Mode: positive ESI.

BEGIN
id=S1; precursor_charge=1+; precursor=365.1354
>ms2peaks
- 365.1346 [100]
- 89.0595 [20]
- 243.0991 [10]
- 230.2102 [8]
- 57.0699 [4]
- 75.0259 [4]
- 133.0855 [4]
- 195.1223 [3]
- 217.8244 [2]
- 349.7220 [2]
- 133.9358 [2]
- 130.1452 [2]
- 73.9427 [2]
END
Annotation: Tentatively Di(propylene glycol) dibenzoate, CC(COCC(C)OC(=O)c1ccccc1)OC(=O)c1ccccc1 (C20H22O5, [M+Na]+). This ion alone may not settle the call. Confidence 0.57. RT 11.1 min.
Annotated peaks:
  57.0699: C4H9+
  243.0991: C13H16NaO3+
  365.1346: C20H22NaO5+ (precursor)

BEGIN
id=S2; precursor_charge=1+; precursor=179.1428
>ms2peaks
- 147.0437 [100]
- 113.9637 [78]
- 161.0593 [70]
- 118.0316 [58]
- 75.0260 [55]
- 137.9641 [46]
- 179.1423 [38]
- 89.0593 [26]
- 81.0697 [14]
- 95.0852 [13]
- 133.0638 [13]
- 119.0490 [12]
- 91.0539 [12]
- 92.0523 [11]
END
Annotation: Best ion formula, uncertain: C12H19O+. Much of the strong signal is not assigned to this ion. RT 11.2 min.

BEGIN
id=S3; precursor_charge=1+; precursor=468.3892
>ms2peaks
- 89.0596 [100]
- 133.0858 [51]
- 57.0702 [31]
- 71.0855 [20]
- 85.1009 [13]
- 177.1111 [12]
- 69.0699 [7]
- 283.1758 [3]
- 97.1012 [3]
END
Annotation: [M+NH4]+ of C24H50O7; a weak lead is Hexaethylene glycol monododecyl ether, CCCCCCCCCCCCOCCOCCOCCOCCOCCOCCO or something close to it. Confidence 0.56. RT 11.2 min.
Ranked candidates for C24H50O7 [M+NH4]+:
  56% Hexaethylene glycol monododecyl ether, CCCCCCCCCCCCOCCOCCOCCOCCOCCOCCO
  44% something else
Annotated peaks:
  57.0702: C4H9+
  69.0699: C5H9+
  71.0855: C5H11+
  85.1009: C6H13+

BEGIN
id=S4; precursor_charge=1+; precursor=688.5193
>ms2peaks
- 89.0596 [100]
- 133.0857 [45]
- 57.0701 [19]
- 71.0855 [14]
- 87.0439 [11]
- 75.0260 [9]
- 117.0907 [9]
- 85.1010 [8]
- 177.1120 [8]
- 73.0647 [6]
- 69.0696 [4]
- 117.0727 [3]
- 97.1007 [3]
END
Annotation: [M+NH4]+ of C34H70O12; a weak lead is CCCCCCCCCCCCOCCOCCOCCOCCOCCOCCOCCOCCOCCOCCOCCO or something close to it. Confidence 0.57. RT 11.2 min.
Ranked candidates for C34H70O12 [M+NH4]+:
  57% CCCCCCCCCCCCOCCOCCOCCOCCOCCOCCOCCOCCOCCOCCOCCO
  43% something else
Annotated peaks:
  57.0701: C4H9+
  71.0855: C5H11+
  73.0647: C4H9O+
  85.1010: C6H13+
  87.0439: C4H7O2+
  89.0596: C4H9O2+
  117.0907: C6H13O2+
  133.0857: C6H13O3+
  177.1120: C8H17O4+

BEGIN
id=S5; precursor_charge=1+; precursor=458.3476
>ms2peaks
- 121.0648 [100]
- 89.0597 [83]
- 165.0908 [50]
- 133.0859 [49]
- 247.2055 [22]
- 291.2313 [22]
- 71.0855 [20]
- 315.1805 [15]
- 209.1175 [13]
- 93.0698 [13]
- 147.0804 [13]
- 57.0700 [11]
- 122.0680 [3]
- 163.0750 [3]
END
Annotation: [M+NH4]+ of C25H44O6; a weak lead is CCCCCCCCCc1ccc(OCCOCCOCCOCCOCCO)cc1 or something close to it. Confidence 0.51. RT 11.2 min.
Ranked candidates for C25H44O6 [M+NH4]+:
  17% CCCCCCCCCc1ccc(OCCOCCOCCOCCOCCO)cc1
  13% CCCCCCC(C)(C)c1ccc(OCCOCCOCCOCCOCCO)cc1
  70% something else
Annotated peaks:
  57.0700: C4H9+
  71.0855: C5H11+
  93.0698: C7H9+
  121.0648: C8H9O+
  147.0804: C10H11O+
  165.0908: C10H13O2+
  209.1175: C12H17O3+
  247.2055: C17H27O+
  315.1805: C16H27O6+

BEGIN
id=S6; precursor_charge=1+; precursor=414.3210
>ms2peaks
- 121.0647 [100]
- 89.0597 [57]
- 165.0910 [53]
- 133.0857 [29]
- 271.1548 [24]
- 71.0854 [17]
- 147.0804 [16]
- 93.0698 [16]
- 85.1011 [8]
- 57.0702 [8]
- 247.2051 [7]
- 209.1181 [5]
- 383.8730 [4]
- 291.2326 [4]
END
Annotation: [M+NH4]+ of C23H40O5; a weak lead is nonoxynol 4, CCCCCCCCCc1ccc(OCCOCCOCCOCCO)cc1 or something close to it. Confidence 0.51. RT 11.2 min.
Ranked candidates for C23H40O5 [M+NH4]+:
  30% CCCCCCC(C)(C)c1ccc(OCCOCCOCCOCCO)cc1
  15% nonoxynol 4, CCCCCCCCCc1ccc(OCCOCCOCCOCCO)cc1
  55% something else
Annotated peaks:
  57.0702: C4H9+
  71.0854: C5H11+
  85.1011: C6H13+
  93.0698: C7H9+
  121.0647: C8H9O+
  147.0804: C10H11O+
  165.0910: C10H13O2+
  209.1181: C12H17O3+
  271.1548: C14H23O5+

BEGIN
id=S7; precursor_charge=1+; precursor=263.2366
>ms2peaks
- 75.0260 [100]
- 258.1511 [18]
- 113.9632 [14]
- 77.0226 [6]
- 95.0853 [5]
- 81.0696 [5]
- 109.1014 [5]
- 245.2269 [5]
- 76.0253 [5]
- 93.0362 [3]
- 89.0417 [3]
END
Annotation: Best ion formula, uncertain: C18H31O+. This ion alone may not settle the call. Much of the strong signal is not assigned to this ion. RT 11.2 min.

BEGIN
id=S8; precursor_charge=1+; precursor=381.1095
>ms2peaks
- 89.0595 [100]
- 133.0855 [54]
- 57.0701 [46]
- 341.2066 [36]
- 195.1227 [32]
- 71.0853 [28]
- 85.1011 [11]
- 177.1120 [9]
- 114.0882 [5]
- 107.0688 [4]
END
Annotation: Low-mass fragments fit 89.0595 C4H9O2+, 85.1011 C6H13+, 71.0853 C5H11+, 57.0701 C4H9+. Often a marker: 89.0595 (polyethylene glycol unit); isomers are possible. Formula candidates: C18H22O7P+ 0.37. RT 11.2 min.

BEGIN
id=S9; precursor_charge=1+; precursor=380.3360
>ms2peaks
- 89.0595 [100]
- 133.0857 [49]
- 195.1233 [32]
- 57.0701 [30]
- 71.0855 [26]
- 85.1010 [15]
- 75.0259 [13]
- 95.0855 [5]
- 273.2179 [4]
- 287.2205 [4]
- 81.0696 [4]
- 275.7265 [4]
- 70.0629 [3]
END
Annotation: Likely 3,6,9,12-Tetraoxatetracosan-1-ol, CCCCCCCCCCCCOCCOCCOCCOCCO or a close isomer (C20H42O5, [M+NH4]+). Confidence 0.79. RT 11.2 min.
Ranked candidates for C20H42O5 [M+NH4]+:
  79% 3,6,9,12-Tetraoxatetracosan-1-ol, CCCCCCCCCCCCOCCOCCOCCOCCO
  5% 2-[2-[2-[2-(5-methylundecoxy)ethoxy]ethoxy]ethoxy]ethanol, CCCCCCC(C)CCCCOCCOCCOCCOCCO
  16% something else
Annotated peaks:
  57.0701: C4H9+
  71.0855: C5H11+
  85.1010: C6H13+
  95.0855: C7H11+
  195.1233: C8H19O5+

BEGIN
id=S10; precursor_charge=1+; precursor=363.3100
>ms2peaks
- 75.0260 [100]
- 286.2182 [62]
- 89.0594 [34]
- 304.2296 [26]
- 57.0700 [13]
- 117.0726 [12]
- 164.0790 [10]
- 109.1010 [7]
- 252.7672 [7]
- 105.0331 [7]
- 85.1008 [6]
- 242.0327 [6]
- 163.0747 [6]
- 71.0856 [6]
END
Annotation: Ion formula C20H43O5+; adduct and structure open. This ion alone may not settle the call. Much of the strong signal is not assigned to this ion. RT 11.2 min.

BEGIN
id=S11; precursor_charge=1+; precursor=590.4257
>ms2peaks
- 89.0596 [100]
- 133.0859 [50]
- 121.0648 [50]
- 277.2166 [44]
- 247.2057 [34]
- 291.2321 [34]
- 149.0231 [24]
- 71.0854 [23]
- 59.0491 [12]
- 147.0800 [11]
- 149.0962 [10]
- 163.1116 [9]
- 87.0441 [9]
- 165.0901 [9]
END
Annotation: [M+NH4]+ of C31H56O9; a weak lead is CCCCCCCCCc1ccc(OCCOCCOCCOCCOCCOCCOCCOCCO)cc1 or something close to it. Confidence 0.52. RT 11.2 min.
Ranked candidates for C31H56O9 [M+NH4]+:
  42% CCCCCCCCCc1ccc(OCCOCCOCCOCCOCCOCCOCCOCCO)cc1
  7% CCCCCCC(C)(C)c1ccc(OCCOCCOCCOCCOCCOCCOCCOCCO)cc1
  3% CCC(C)CCC(CC)c1ccc(OCCOCCOCCOCCOCCOCCOCCOCCO)cc1
  48% something else
Annotated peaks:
  59.0491: C3H7O+
  71.0854: C5H11+
  87.0441: C4H7O2+
  121.0648: C8H9O+
  147.0800: C10H11O+
  149.0231: C8H5O3+
  149.0962: C10H13O+
  163.1116: C11H15O+
  165.0901: C10H13O2+
  247.2057: C17H27O+
  277.2166: C18H29O2+
  291.2321: C19H31O2+

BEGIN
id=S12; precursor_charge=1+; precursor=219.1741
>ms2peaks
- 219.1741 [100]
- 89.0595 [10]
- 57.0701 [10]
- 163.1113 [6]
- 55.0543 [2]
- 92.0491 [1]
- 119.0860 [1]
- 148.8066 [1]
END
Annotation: Ion formula C15H23O+; adduct and structure open. Confidence 1.00. RT 11.2 min.
Annotated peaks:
  55.0543: C4H7+
  57.0701: C4H9+
  119.0860: C9H11+
  163.1113: C11H15O+ (C4H8 lost)
  219.1741: C15H23O+ (precursor)

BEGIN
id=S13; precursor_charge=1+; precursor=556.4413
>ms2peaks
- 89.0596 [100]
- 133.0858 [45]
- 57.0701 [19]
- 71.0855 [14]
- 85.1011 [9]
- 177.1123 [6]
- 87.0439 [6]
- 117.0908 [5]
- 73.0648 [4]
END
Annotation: Likely Octaethylene glycol monododecyl ether, CCCCCCCCCCCCOCCOCCOCCOCCOCCOCCOCCOCCO or a close isomer (C28H58O9, [M+NH4]+). Confidence 0.74. RT 11.3 min.
Ranked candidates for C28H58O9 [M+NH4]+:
  74% Octaethylene glycol monododecyl ether, CCCCCCCCCCCCOCCOCCOCCOCCOCCOCCOCCOCCO
  26% something else
Annotated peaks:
  57.0701: C4H9+
  71.0855: C5H11+
  73.0648: C4H9O+
  85.1011: C6H13+
  87.0439: C4H7O2+
  89.0596: C4H9O2+
  117.0908: C6H13O2+
  133.0858: C6H13O3+
  177.1123: C8H17O4+

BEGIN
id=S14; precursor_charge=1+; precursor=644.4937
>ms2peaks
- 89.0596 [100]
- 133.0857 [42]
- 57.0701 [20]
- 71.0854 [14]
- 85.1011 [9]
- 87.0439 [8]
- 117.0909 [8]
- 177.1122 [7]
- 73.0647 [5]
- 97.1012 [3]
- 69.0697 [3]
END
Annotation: [M+NH4]+ of C32H66O11; a weak lead is CCCCCCCCCCCCOCCOCCOCCOCCOCCOCCOCCOCCOCCOCCO or something close to it. Likely class: Organooxygen compounds. Confidence 0.54. RT 11.3 min.
Ranked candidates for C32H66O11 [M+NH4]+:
  54% CCCCCCCCCCCCOCCOCCOCCOCCOCCOCCOCCOCCOCCOCCO
  46% something else
Annotated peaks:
  57.0701: C4H9+
  71.0854: C5H11+
  73.0647: C4H9O+
  85.1011: C6H13+
  87.0439: C4H7O2+
  89.0596: C4H9O2+
  117.0909: C6H13O2+
  133.0857: C6H13O3+
  177.1122: C8H17O4+

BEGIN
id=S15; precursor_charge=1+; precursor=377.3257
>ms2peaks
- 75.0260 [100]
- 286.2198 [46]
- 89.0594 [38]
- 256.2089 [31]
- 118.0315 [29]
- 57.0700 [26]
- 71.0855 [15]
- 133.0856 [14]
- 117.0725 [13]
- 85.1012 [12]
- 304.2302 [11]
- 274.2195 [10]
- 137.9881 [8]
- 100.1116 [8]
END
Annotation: Likely formula C21H44O5 ([M+H]+, ion C21H45O5+). Much of the strong signal is not assigned to this ion. RT 11.3 min.

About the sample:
The study covers: Bacteria, Fungi
Mass spectrometer: Q Exactive Plus
Extract: 50% methanol soak
Method: reverse phase LC-MS/MS, Q Exactive Plus
Material: wood shavings extract
Data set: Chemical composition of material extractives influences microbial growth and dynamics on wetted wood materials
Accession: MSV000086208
